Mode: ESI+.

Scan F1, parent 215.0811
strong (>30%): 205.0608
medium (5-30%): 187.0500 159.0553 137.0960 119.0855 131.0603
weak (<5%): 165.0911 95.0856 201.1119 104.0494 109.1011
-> nalidixic acid, CCn1cc(C(=O)O)c(=O)c2ccc(C)nc21; C12H12N2O3, [M+H-H2O]+. No standard was run. Some main peaks are unassigned, so the spectrum may be mixed. Elutes at 182 s.

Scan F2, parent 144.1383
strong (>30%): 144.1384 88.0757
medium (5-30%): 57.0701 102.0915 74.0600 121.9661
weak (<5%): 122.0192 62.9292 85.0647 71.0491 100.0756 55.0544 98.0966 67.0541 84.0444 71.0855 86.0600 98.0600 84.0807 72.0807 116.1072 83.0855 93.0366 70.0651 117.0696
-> Likely formula C8H17NO ([M+H]+, ion C8H18NO+). This scan alone may not settle the call. Elutes at 182 s.
Peaks: m/z 55.0544 C4H7+ (loss of C4H11NO) | m/z 57.0701 C4H9+ (loss of C4H9NO) | m/z 71.0491 C4H7O+ (loss of C4H11N) | m/z 74.0600 C3H8NO+ (loss of C5H10) | m/z 85.0647 C5H9O+ (loss of C3H9N) | m/z 88.0757 C4H10NO+ (loss of C4H8) | m/z 100.0756 C5H10NO+ (loss of C3H8) | m/z 102.0915 C5H12NO+ (loss of C3H6) | m/z 144.1384 C8H18NO+ precursor
Possible structures for C8H17NO [M+H]+ (probability): Octanamide, CCCCCCCC(N)=O (0.48) | other (0.52)

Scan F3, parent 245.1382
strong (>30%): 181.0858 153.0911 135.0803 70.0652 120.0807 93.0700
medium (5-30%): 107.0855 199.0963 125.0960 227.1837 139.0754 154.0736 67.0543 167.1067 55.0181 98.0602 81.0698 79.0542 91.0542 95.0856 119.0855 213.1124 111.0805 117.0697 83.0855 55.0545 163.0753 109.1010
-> Losses from the precursor: C2H6O to 199.0963. By mass alone: 120.0807 C8H10N+, 109.1010 C8H13+, 107.0855 C8H11+, 98.0602 C5H8NO+, 95.0856 C7H11+, 93.0700 C7H9+, 83.0855 C6H11+, 81.0698 C6H9+, 79.0542 C6H7+, 70.0652 C4H8N+, 67.0543 C5H7+, 55.0545 C4H7+, 55.0181 C3H3O+. Possible markers: 120.0807 (phenylalanine immonium), 70.0652 (proline immonium). Elutes at 184 s.

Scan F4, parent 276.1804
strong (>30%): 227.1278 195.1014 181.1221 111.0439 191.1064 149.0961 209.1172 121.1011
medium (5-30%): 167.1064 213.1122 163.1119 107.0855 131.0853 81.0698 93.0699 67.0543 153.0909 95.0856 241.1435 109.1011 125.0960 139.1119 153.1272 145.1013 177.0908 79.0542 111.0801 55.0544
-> Likely formula C13H22O5 ([M+NH4]+, ion C13H26NO5+). This scan alone may not settle the call. Elutes at 185 s.
Peaks: m/z 55.0544 C4H7+ | m/z 67.0543 C5H7+ | m/z 79.0542 C6H7+ (loss of C7H19NO5) | m/z 81.0698 C6H9+ (loss of C7H17NO5) | m/z 93.0699 C7H9+ (loss of C6H17NO5) | m/z 95.0856 C7H11+ (loss of C6H15NO5) | m/z 107.0855 C8H11+ (loss of C5H15NO5) | m/z 109.1011 C8H13+ (loss of C5H13NO5) | m/z 111.0439 C6H7O2+ (loss of C7H19NO3) | m/z 111.0801 C7H11O+ (loss of C6H15NO4) | m/z 125.0960 C8H13O+ (loss of C5H13NO4) | m/z 131.0853 C10H11+ (loss of C3H15NO5) | m/z 139.1119 C9H15O+ (loss of C4H11NO4) | m/z 145.1013 C11H13+ (loss of C2H13NO5) | m/z 149.0961 C10H13O+ (loss of C3H13NO4) | m/z 153.1272 C10H17O+ (loss of C3H9NO4) | m/z 163.1119 C11H15O+ (loss of C2H11NO4) | m/z 167.1064 C10H15O2+ (loss of C3H11NO3) | m/z 177.0908 C11H13O2+ (loss of C2H13NO3) | m/z 181.1221 C11H17O2+ (loss of C2H9NO3) | m/z 191.1064 C12H15O2+ (loss of CH11NO3) | m/z 195.1014 C11H15O3+ (loss of C2H11NO2) | m/z 209.1172 C12H17O3+ (loss of CH9NO2) | m/z 213.1122 C11H17O4+ (loss of C2H9NO) | m/z 227.1278 C12H19O4+ (loss of CH7NO) | m/z 241.1435 C13H21O4+ (loss of H2O + NH3)
Possible structures for C13H22O5 [M+NH4]+ (probability): dimethyl 4-oxoundecanedioate, COC(=O)CCCCCCC(=O)CCC(=O)OC (0.35) | dimethyl 6-oxoundecanedioate, COC(=O)CCCCC(=O)CCCCC(=O)OC (0.07) | dimethyl 5-oxoundecanedioate, COC(=O)CCCCCC(=O)CCCC(=O)OC (0.05) | dimethyl 2-(4-oxobutyl)heptanedioate, COC(=O)CCCCC(CCCC=O)C(=O)OC (0.05) | other (0.48)

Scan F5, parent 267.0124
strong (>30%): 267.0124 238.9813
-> Likely formula C11H11BrN2O ([M+H]+, ion C11H12BrN2O+). Elutes at 185 s.
Peaks: m/z 238.9813 C9H8BrN2O+ (loss of C2H4) | m/z 267.0124 C11H12BrN2O+ precursor

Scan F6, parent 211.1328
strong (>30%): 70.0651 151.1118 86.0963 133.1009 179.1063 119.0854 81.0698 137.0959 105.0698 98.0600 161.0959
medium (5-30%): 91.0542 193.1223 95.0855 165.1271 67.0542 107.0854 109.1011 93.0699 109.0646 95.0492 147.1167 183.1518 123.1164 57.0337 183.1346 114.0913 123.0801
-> Losses from the precursor: H2O to 193.1223, CH4O to 179.1063, CH2O2 to 165.1271, C2H4O2 to 151.1118. By mass alone: 147.1167 C11H15+, 133.1009 C10H13+, 123.1164 C9H15+, 119.0854 C9H11+, 109.1011 C8H13+, 107.0854 C8H11+, 105.0698 C8H9+, 95.0855 C7H11+, 93.0699 C7H9+, 91.0542 C7H7+, 86.0963 C5H12N+, 81.0698 C6H9+, 67.0542 C5H7+, 57.0337 C3H5O+. Possible markers: 91.0542 (benzyl or tropylium), 86.0963 (leucine or isoleucine immonium). Elutes at 186 s.

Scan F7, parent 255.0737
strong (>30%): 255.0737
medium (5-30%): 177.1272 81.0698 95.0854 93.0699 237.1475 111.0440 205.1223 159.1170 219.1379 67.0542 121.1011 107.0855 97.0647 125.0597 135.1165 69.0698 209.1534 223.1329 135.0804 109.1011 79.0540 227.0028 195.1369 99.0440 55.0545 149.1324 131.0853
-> Composition C12H12N2NaO3+; not identified further. Class: Diazanaphthalenes. This ion alone may not settle the call. Elutes at 187 s.
Peaks: m/z 55.0545 C4H7+ | m/z 67.0542 C5H7+ (loss of C7H5N2NaO3) | m/z 69.0698 C5H9+ (loss of C7H3N2NaO3) | m/z 79.0540 C6H7+ (loss of C6H5N2NaO3) | m/z 81.0698 C6H9+ (loss of C6H3N2NaO3) | m/z 93.0699 C7H9+ (loss of C5H3N2NaO3) | m/z 97.0647 C6H9O+ (loss of C6H3N2NaO2) | m/z 99.0440 C5H7O2+ (loss of C7H5N2NaO) | m/z 107.0855 C8H11+ (loss of C4HN2NaO3) | m/z 111.0440 C6H7O2+ (loss of C6H5N2NaO) | m/z 125.0597 C7H9O2+ (loss of C5H3N2NaO) | m/z 131.0853 C10H11+ (loss of C2HN2NaO3) | m/z 135.0804 C9H11O+ (loss of C3HN2NaO2) | m/z 255.0737 C12H12N2NaO3+ precursor

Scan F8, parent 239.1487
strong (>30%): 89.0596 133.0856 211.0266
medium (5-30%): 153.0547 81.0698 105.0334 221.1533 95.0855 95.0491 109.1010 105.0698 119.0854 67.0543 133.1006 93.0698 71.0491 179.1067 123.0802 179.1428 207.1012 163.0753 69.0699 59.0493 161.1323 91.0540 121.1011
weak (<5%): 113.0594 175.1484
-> Tentative composition C10H23O6+. Elutes at 187 s.
Peaks: m/z 59.0493 C3H7O+ (loss of C7H16O5) | m/z 67.0543 C5H7+ (loss of C5H16O6) | m/z 69.0699 C5H9+ (loss of C5H14O6) | m/z 71.0491 C4H7O+ (loss of C6H16O5) | m/z 81.0698 C6H9+ (loss of C4H14O6) | m/z 89.0596 C4H9O2+ (loss of C6H14O4) | m/z 91.0540 C7H7+ (loss of C3H16O6) | m/z 93.0698 C7H9+ (loss of C3H14O6) | m/z 95.0491 C6H7O+ (loss of C4H16O5) | m/z 95.0855 C7H11+ (loss of C3H12O6) | m/z 105.0334 C7H5O+ (loss of C3H18O5) | m/z 105.0698 C8H9+ (loss of C2H14O6) | m/z 109.1010 C8H13+ (loss of C2H10O6) | m/z 113.0594 C6H9O2+ (loss of C4H14O4) | m/z 119.0854 C9H11+ (loss of CH12O6) | m/z 123.0802 C8H11O+ (loss of C2H12O5) | m/z 133.0856 C6H13O3+ (loss of C4H10O3)
Possible structures for C10H22O6 [M+H]+ (probability): pentaethylene glycol, OCCOCCOCCOCCOCCO (0.41) | other (0.59)

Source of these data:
Source given for the study: community of bacterial strains
MS platform: Q Exactive Plus
Study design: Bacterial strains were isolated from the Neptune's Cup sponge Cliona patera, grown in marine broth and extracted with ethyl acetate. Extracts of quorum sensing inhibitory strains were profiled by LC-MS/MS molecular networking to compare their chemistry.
Sample: extract: ethyl acetate; setting: sponge inner cup; medium: marine broth; material: bacterial culture ethyl acetate extract; method: Q Exactive Plus, C18, positive mode
Title: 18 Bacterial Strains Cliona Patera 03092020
